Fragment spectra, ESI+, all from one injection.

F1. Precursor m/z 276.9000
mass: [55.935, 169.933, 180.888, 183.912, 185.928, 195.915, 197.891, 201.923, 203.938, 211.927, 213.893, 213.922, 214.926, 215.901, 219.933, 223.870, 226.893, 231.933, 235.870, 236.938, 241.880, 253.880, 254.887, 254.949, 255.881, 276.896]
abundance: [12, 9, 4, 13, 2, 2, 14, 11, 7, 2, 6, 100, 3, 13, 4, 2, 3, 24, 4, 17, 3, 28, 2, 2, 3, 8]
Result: Reads as inorganic or metal-containing ion. RT = 7.8 min

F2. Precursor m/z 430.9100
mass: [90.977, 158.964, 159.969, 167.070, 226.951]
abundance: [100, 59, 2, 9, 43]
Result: Reads as inorganic or metal-containing ion. RT = 7.5 min

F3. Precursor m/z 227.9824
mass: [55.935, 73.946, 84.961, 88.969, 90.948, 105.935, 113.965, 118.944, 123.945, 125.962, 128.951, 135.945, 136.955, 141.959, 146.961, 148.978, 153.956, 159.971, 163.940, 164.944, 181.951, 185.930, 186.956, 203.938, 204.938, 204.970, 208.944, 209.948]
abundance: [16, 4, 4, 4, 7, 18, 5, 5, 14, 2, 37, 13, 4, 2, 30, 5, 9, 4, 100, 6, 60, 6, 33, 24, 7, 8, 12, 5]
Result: Reads as inorganic or metal-containing ion. RT = 8.2 min

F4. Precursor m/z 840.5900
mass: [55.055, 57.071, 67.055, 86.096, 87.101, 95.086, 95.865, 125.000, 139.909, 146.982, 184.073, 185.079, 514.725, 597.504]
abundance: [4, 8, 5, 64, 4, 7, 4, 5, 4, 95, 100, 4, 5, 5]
label: [null, "C4H9+", "C5H7+", "C5H12N+", null, "C7H11+", null, null, null, "C2H5NaO4P+", null, null, null, null]
Result: Best ion formula, uncertain: C48H84NNaO7P+. A better scan would help confirm this. RT = 7.5 min

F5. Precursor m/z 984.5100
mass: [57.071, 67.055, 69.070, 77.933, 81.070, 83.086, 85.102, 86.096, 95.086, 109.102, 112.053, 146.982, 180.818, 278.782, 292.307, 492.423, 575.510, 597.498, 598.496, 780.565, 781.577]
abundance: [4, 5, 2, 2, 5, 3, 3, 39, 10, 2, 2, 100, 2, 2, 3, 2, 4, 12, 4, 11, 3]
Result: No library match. No confident formula. Small ions: 95.086 C7H11+, 86.096 C5H12N+. RT = 7.5 min

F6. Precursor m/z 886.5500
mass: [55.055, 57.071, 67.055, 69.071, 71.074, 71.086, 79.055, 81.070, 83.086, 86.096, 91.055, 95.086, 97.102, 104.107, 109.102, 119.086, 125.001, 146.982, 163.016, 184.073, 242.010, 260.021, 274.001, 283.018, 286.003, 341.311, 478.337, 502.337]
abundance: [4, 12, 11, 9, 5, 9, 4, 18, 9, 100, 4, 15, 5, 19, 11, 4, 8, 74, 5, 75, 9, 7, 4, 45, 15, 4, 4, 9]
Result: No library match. No confident formula. Small ions: 104.107 C5H14NO+, 95.086 C7H11+, 86.096 C5H12N+, 83.086 C6H11+, 81.070 C6H9+, 71.086 C5H11+, 69.071 C5H9+, 67.055 C5H7+, 57.071 C4H9+. RT = 7.7 min

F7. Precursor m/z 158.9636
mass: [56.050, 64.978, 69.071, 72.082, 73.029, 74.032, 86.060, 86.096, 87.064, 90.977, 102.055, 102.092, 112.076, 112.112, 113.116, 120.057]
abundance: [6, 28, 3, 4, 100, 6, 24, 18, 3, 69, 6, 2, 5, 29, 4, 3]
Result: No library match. No confident formula. RT = 7.6 min

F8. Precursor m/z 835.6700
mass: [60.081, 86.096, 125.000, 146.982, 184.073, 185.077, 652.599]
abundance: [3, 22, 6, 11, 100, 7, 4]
label: [null, "C5H12N+", null, "C2H5NaO4P+", null, null, null]
Result: Best ion formula, uncertain: C47H93N2NaO6P+. RT = 7.7 min

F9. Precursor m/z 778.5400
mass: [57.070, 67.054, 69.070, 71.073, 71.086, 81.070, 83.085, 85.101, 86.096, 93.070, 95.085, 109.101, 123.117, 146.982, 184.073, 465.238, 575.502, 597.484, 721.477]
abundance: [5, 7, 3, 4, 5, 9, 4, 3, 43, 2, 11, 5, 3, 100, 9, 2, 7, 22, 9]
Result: Best ion formula, uncertain: C44H77NO8P+. This ion alone may not settle the call. Much of the strong signal is not assigned to this ion. RT = 7.4 min

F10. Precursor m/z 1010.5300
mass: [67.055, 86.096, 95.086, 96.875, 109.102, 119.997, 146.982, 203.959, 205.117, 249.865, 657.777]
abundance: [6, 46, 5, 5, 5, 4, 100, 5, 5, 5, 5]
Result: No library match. No confident formula. Small ions: 86.096 C5H12N+, 67.055 C5H7+. RT = 7.4 min

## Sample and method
Species: Homo sapiens
Mass spectrometer: Q Exactive
Preparation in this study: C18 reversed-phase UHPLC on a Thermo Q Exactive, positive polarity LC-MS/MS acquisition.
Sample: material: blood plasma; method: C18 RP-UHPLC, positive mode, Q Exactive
Dataset: ONR HumanStudy
